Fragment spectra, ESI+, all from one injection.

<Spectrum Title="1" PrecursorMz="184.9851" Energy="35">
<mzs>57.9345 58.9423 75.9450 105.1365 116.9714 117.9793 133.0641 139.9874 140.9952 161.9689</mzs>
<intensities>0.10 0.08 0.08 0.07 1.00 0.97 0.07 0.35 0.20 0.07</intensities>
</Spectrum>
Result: Likely inorganic or metal-containing ion. Confidence 0.80. tR 8.7 min.

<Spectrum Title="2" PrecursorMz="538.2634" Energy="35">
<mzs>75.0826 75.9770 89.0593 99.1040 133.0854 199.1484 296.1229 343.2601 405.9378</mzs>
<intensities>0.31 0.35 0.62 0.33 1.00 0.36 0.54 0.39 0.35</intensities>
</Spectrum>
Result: Ion formula probably C27H40NO10+. The spectrum may be mixed. tR 8.6 min.

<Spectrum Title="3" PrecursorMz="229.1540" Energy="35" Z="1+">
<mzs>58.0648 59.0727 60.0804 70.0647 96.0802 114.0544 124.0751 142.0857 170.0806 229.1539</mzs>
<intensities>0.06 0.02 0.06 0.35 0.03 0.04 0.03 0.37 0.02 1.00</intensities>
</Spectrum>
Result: [M]+ of C11H21N2O3; best candidate, uncertain: Tmap, CC(C(=O)N1CCCC1C(=O)[O-])[N+](C)(C)C. Confidence 0.70. tR 8.7 min.
Chance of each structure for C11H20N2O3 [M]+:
- Tmap, CC(C(=O)N1CCCC1C(=O)[O-])[N+](C)(C)C 70%
- none of these 30%
Annotated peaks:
- 229.1539: C11H21N2O3+ (precursor)
- 170.0806: C8H12NO3+ (C3H9N lost)
- 142.0857: C7H12NO2+ (C4H9NO lost)
- 124.0751: C7H10NO+
- 114.0544: C5H8NO2+
- 96.0802: C6H10N+
- 70.0647: C4H8N+
- 60.0804: C3H10N+
- 58.0648: C3H8N+

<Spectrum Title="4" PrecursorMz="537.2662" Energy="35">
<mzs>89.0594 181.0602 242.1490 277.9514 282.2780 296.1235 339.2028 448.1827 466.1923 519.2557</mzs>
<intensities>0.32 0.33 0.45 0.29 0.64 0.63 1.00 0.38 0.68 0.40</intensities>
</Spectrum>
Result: Mass differences fit H2O to 519.2557. Formula: undetermined. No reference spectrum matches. tR 8.6 min.

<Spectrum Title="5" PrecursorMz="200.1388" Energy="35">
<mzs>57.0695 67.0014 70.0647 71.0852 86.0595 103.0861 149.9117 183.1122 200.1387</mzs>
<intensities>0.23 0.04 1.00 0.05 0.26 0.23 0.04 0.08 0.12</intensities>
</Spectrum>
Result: Ion C9H18N3O2+, likely [M+H]+ of C9H17N3O2; structure open. Class: Carboxylic acids and derivatives. Confidence 0.89. The spectrum may be mixed. tR 8.5 min.
Chance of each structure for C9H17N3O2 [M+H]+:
- N-(4-amino-4-oxobutyl)pyrrolidine-2-carboxamide, NC(=O)CCCNC(=O)C1CCCN1 19%
- 2-amino-N-(4-amino-4-oxobutyl)pent-4-enamide, C=CCC(N)C(=O)NCCCC(N)=O 4%
- none of these 77%
Annotated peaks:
- 200.1387: C9H18N3O2+ (precursor)
- 183.1122: C9H15N2O2+ (NH3 lost)
- 103.0861: C4H11N2O+ (C5H7NO lost)
- 86.0595: C4H8NO+
- 71.0852: C5H11+
- 70.0647: C4H8N+
- 57.0695: C4H9+

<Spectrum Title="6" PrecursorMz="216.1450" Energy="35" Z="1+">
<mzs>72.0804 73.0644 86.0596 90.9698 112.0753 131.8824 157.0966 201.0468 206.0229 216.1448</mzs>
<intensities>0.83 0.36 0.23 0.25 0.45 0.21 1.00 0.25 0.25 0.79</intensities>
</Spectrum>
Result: Ion C8H18N5O2+, likely [M+H]+ of C8H17N5O2; structure open. A better scan would help confirm this. Confidence 0.90. tR 8.5 min.
Chance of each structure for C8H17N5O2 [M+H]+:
- CC(NC(=O)CCCN=C(N)N)C(N)=O (in silico) 13%
- 2-acetamido-5-(diaminomethylideneamino)pentanamide, CC(=O)NC(CCCN=C(N)N)C(N)=O 5%
- CC(N)C(=O)NC(C=O)CCN=C(N)N (in silico) 4%
- none of these 78%
Annotated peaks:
- 216.1448: C8H18N5O2+ (precursor)
- 157.0966: C7H13N2O2+ (CH5N3 lost)
- 112.0753: C6H10NO+
- 86.0596: C4H8NO+
- 73.0644: C4H9O+
- 72.0804: C4H10N+

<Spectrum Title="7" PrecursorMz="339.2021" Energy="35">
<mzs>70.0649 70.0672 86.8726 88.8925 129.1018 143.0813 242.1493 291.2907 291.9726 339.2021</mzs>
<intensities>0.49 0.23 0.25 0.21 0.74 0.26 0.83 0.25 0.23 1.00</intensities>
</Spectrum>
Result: Ion C16H27N4O4+, likely [M+H]+ of C16H26N4O4; structure open. A better scan would help confirm this. Confidence 0.87. tR 8.7 min.
Annotated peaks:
- 339.2021: C16H27N4O4+ (precursor)
- 242.1493: C11H20N3O3+ (C5H7NO lost)
- 143.0813: C6H11N2O2+
- 129.1018: C6H13N2O+
- 70.0649: C4H8N+

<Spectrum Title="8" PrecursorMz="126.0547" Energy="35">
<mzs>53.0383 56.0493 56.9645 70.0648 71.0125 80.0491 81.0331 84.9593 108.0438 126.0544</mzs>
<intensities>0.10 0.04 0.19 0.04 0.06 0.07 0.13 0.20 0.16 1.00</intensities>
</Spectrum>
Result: Ion C6H8NO2+, likely [M+H]+ of C6H7NO2; structure open. Confidence 0.78. tR 8.6 min.
Chance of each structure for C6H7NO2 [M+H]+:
- 7-methyl-4H-1,4-oxazepin-5-one, CC1=CC(=O)NC=CO1 9%
- 2-methyl-4H-1,4-oxazepin-5-one, CC1=CNC(=O)C=CO1 6%
- Cc1occc(=O)c1N (in silico) 4%
- 2-methyl-1,4-oxazepin-6-ol, CC1=CN=CC(O)=CO1 3%
- Cc1c(N)occc1=O (in silico) 3%
- none of these 75%
Annotated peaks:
- 126.0544: C6H8NO2+ (precursor)
- 108.0438: C6H6NO+ (H2O lost)
- 81.0331: C5H5O+ (CH3NO lost)
- 80.0491: C5H6N+ (CH2O2 lost)
- 71.0125: C3H3O2+ (C3H5N lost)
- 70.0648: C4H8N+ (C2O2 lost)
- 56.0493: C3H6N+ (C3H2O2 lost)
- 53.0383: C4H5+ (C2H3NO2 lost)

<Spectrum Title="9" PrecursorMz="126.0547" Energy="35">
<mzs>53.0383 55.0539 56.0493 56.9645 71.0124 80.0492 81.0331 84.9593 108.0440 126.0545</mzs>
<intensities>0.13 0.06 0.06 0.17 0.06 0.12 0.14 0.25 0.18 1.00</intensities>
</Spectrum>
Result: Ion formula C6H8NO2+; adduct and structure open. May be an in-source fragment. Confidence 1.00. tR 8.7 min.
Annotated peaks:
- 126.0545: C6H8NO2+ (precursor)
- 108.0440: C6H6NO+ (H2O lost)
- 81.0331: C5H5O+ (CH3NO lost)
- 80.0492: C5H6N+ (CH2O2 lost)
- 71.0124: C3H3O2+ (C3H5N lost)
- 56.0493: C3H6N+ (C3H2O2 lost)
- 55.0539: C4H7+ (C2HNO2 lost)
- 53.0383: C4H5+ (C2H3NO2 lost)

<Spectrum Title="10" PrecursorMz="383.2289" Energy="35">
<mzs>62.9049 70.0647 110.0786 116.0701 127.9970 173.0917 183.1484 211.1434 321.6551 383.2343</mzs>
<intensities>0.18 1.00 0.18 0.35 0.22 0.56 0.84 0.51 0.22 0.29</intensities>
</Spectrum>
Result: Formula: undetermined. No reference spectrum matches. tR 8.7 min.

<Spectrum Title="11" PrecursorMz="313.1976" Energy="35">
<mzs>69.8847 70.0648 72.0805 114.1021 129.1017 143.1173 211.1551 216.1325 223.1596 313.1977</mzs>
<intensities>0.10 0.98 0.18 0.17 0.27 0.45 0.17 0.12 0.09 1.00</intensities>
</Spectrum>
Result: Formula: undetermined. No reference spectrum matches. tR 8.6 min.

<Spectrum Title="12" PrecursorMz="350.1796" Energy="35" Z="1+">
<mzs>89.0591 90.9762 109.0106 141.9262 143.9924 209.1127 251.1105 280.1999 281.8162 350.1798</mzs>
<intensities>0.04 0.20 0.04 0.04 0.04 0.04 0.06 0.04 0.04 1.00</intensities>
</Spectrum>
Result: Ion formula probably C14H25N5NaO4+. This ion alone may not settle the call. tR 8.7 min.

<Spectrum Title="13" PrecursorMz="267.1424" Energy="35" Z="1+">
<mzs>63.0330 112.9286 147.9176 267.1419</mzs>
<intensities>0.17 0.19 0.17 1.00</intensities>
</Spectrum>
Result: Ion formula C10H20N4NaO3+; adduct and structure open. This ion alone may not settle the call. tR 8.7 min.

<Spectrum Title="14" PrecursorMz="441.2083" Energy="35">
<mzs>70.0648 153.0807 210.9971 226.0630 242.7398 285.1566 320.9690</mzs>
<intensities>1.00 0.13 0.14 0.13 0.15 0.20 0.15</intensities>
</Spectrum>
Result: Ion formula probably C18H29N6O7+. This ion alone may not settle the call. Confidence 0.78. tR 8.6 min.
Annotated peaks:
- 70.0648: C4H8N+

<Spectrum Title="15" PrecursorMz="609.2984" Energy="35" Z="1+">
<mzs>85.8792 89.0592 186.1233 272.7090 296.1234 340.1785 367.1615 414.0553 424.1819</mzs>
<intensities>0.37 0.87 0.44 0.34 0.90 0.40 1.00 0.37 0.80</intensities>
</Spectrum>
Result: Ion formula probably C26H41N8O9+. A better scan would help confirm this. Confidence 0.70. tR 8.6 min.
Annotated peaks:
- 340.1785: C23H22N3+
- 186.1233: C8H16N3O2+
- 89.0592: C4H9O2+

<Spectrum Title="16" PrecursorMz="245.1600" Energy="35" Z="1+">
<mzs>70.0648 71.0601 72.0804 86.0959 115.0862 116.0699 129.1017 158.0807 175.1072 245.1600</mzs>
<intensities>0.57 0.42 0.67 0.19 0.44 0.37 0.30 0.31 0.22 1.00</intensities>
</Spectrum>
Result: Ion formula probably C10H21N4O3+. A better scan would help confirm this. Confidence 0.82. tR 8.7 min.
Annotated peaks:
- 245.1600: C10H21N4O3+ (precursor)
- 175.1072: C7H15N2O3+ (C3H6N2 lost)
- 158.0807: C7H12NO3+ (C3H9N3 lost)
- 129.1017: C6H13N2O+
- 116.0699: C5H10NO2+
- 115.0862: C5H11N2O+
- 86.0959: C5H12N+
- 72.0804: C4H10N+
- 71.0601: C3H7N2+
- 70.0648: C4H8N+

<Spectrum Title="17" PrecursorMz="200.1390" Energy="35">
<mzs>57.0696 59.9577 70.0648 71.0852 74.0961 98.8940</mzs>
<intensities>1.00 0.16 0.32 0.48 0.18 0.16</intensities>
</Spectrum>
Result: Ion formula probably C9H18N3O2+. Confidence 0.90. The spectrum may be mixed. tR 8.6 min.
Annotated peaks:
- 74.0961: C4H12N+
- 71.0852: C5H11+
- 70.0648: C4H8N+
- 57.0696: C4H9+

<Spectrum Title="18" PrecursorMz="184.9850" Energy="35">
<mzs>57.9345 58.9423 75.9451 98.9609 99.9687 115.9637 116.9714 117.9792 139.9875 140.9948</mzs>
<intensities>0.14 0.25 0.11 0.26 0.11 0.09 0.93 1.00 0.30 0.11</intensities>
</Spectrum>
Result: Likely inorganic or metal-containing ion. Confidence 0.80. tR 8.6 min.

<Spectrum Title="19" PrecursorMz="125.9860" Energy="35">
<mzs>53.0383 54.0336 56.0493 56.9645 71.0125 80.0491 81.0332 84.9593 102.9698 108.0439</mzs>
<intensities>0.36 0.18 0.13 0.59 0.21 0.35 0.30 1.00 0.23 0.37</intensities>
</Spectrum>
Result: Formula: undetermined. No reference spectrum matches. The spectrum may be mixed. tR 8.7 min.

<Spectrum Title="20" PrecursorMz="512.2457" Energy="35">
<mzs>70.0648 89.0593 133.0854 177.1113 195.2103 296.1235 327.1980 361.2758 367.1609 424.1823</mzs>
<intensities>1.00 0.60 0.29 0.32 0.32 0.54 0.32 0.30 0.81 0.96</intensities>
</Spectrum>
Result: Formula: undetermined. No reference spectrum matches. tR 8.6 min.

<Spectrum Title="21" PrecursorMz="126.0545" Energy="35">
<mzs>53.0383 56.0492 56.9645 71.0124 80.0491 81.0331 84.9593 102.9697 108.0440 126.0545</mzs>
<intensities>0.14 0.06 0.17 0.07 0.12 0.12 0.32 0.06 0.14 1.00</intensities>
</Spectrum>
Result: Ion C6H8NO2+, likely [M+H]+ of C6H7NO2; structure open. Confidence 0.80. tR 8.5 min.
Chance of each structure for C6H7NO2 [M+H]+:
- 7-methyl-4H-1,4-oxazepin-5-one, CC1=CC(=O)NC=CO1 9%
- 2-methyl-4H-1,4-oxazepin-5-one, CC1=CNC(=O)C=CO1 6%
- Cc1occc(=O)c1N (in silico) 4%
- 2-methyl-1,4-oxazepin-6-ol, CC1=CN=CC(O)=CO1 3%
- Cc1c(N)occc1=O (in silico) 3%
- none of these 75%
Annotated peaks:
- 126.0545: C6H8NO2+ (precursor)
- 108.0440: C6H6NO+ (H2O lost)
- 81.0331: C5H5O+ (CH3NO lost)
- 80.0491: C5H6N+ (CH2O2 lost)
- 71.0124: C3H3O2+ (C3H5N lost)
- 56.0492: C3H6N+ (C3H2O2 lost)
- 53.0383: C4H5+ (C2H3NO2 lost)

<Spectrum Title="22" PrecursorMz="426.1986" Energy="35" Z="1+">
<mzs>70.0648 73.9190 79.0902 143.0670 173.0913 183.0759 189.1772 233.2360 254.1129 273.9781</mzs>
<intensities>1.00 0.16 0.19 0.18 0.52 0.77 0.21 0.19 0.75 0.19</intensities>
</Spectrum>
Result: Formula: undetermined. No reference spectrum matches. tR 8.5 min.

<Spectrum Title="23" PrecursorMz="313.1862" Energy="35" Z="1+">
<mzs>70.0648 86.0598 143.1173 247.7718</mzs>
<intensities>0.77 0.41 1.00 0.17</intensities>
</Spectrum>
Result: Ion formula probably C14H25N4O4+. Confidence 0.87. tR 8.7 min.
Annotated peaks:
- 143.1173: C7H15N2O+
- 86.0598: C4H8NO+
- 70.0648: C4H8N+

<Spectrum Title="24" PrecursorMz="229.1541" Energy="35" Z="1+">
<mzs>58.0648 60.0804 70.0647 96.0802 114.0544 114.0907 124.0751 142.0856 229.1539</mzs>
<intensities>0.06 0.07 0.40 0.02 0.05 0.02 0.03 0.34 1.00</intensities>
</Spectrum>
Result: [M]+ of C11H21N2O3; best candidate, uncertain: Tmap, CC(C(=O)N1CCCC1C(=O)[O-])[N+](C)(C)C. Confidence 0.69. tR 8.7 min.
Chance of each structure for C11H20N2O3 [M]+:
- Tmap, CC(C(=O)N1CCCC1C(=O)[O-])[N+](C)(C)C 69%
- none of these 31%
Annotated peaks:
- 229.1539: C11H21N2O3+ (precursor)
- 142.0856: C7H12NO2+ (C4H9NO lost)
- 124.0751: C7H10NO+
- 114.0907: C6H12NO+
- 114.0544: C5H8NO2+
- 96.0802: C6H10N+
- 70.0647: C4H8N+
- 60.0804: C3H10N+
- 58.0648: C3H8N+

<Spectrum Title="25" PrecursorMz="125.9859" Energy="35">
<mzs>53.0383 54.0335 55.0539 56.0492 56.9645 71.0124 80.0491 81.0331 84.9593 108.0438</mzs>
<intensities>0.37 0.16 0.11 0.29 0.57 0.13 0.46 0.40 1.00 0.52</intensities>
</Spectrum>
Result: Formula: undetermined. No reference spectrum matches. The spectrum may be mixed. tR 8.6 min.

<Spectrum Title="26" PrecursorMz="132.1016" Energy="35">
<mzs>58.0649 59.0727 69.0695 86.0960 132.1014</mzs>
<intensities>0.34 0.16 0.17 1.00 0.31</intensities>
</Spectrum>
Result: Tentatively Isoleucine, CCC(C)C(N)C(=O)O or a related isomer (C6H13NO2, [M+H]+). Confidence 0.51. tR 8.5 min.
Chance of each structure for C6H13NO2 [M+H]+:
- Isoleucine, CCC(C)C(N)C(=O)O 51%
- Leucine, CC(C)CC(N)C(=O)O 9%
- Norleucine, CCCCC(N)C(=O)O 3%
- none of these 37%
Annotated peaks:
- 132.1014: C6H14NO2+ (precursor)
- 86.0960: C5H12N+ (CH2O2 lost)
- 69.0695: C5H9+ (CH5NO2 lost)
- 58.0649: C3H8N+ (C3H6O2 lost)

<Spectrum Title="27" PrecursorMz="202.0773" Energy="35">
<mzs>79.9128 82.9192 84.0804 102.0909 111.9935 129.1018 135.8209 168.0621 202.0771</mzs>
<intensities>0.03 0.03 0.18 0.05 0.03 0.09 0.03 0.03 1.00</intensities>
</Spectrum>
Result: Ion formula probably C2H12N5O6+. May be an in-source fragment. tR 8.6 min.

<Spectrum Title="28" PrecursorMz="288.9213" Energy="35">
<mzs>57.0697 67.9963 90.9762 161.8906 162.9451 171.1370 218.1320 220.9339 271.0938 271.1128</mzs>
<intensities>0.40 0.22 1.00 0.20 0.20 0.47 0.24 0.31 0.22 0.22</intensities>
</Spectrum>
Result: Formula: undetermined. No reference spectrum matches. tR 8.7 min.

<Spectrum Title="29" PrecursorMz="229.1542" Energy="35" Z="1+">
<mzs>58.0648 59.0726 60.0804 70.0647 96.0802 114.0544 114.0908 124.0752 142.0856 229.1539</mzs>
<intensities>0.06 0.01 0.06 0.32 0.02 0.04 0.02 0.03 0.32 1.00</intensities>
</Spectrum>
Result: [M]+ of C11H21N2O3; best candidate, uncertain: Tmap, CC(C(=O)N1CCCC1C(=O)[O-])[N+](C)(C)C. Confidence 0.70. tR 8.6 min.
Chance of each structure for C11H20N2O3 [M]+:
- Tmap, CC(C(=O)N1CCCC1C(=O)[O-])[N+](C)(C)C 70%
- none of these 30%
Annotated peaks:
- 229.1539: C11H21N2O3+ (precursor)
- 142.0856: C7H12NO2+ (C4H9NO lost)
- 124.0752: C7H10NO+
- 114.0908: C6H12NO+
- 114.0544: C5H8NO2+
- 96.0802: C6H10N+
- 70.0647: C4H8N+
- 60.0804: C3H10N+
- 58.0648: C3H8N+

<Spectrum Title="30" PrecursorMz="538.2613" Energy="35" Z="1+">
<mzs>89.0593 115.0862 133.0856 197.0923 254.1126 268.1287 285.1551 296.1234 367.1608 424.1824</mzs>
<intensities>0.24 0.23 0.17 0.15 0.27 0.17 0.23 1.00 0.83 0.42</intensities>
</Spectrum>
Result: Formula: undetermined. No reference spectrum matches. tR 8.6 min.

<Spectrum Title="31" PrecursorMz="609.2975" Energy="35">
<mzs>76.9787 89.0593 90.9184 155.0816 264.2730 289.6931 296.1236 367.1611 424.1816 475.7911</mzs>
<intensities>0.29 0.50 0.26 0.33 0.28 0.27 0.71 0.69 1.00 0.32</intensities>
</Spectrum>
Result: Ion formula probably C26H41N8O9+. A better scan would help confirm this. Confidence 0.70. tR 8.5 min.
Annotated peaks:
- 424.1816: C18H26N5O7+
- 367.1611: C18H25NO7+•
- 155.0816: C7H11N2O2+
- 89.0593: C4H9O2+

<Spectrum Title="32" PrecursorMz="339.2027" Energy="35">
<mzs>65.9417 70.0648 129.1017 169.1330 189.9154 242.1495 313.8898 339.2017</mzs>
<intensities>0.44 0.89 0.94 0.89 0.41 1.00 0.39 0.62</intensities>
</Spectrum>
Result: Ion C16H27N4O4+, likely [M+H]+ of C16H26N4O4; structure open. A better scan would help confirm this. Confidence 0.87. tR 8.6 min.
Annotated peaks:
- 339.2017: C16H27N4O4+ (precursor)
- 242.1495: C11H20N3O3+ (C5H7NO lost)
- 169.1330: C9H17N2O+
- 129.1017: C6H13N2O+
- 70.0648: C4H8N+

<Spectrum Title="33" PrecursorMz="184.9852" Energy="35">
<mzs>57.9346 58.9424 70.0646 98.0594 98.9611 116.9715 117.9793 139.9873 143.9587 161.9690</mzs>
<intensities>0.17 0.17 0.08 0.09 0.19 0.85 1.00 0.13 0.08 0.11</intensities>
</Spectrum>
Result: Likely inorganic or metal-containing ion. Confidence 0.80. tR 8.7 min.

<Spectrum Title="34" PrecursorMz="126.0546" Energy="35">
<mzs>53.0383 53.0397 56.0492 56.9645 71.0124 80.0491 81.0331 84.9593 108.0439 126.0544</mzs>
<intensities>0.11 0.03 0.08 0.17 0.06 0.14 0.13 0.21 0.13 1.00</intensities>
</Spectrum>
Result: Ion C6H8NO2+, likely [M+H]+ of C6H7NO2; structure open. A better scan would help confirm this. Confidence 0.75. tR 8.6 min.
Chance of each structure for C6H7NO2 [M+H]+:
- 7-methyl-4H-1,4-oxazepin-5-one, CC1=CC(=O)NC=CO1 8%
- 2-methyl-4H-1,4-oxazepin-5-one, CC1=CNC(=O)C=CO1 5%
- Cc1occc(=O)c1N (in silico) 3%
- 2-methyl-1,4-oxazepin-6-ol, CC1=CN=CC(O)=CO1 3%
- none of these 81%
Annotated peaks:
- 126.0544: C6H8NO2+ (precursor)
- 108.0439: C6H6NO+ (H2O lost)
- 81.0331: C5H5O+ (CH3NO lost)
- 80.0491: C5H6N+ (CH2O2 lost)
- 71.0124: C3H3O2+ (C3H5N lost)
- 56.0492: C3H6N+ (C3H2O2 lost)
- 53.0383: C4H5+ (C2H3NO2 lost)

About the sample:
Organism or sample type: Homo sapiens
MS platform: Obitrap ID-X Tribrid
Study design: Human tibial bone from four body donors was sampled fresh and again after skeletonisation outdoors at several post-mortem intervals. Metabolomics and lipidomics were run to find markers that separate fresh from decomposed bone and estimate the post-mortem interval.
Run details: method: HILIC, positive ESI, metabolomics; time: 2-10 days (fresh, pre-placement); material: tibial bone; decomposition stage: Fresh; clinical group: deceased body donor
Data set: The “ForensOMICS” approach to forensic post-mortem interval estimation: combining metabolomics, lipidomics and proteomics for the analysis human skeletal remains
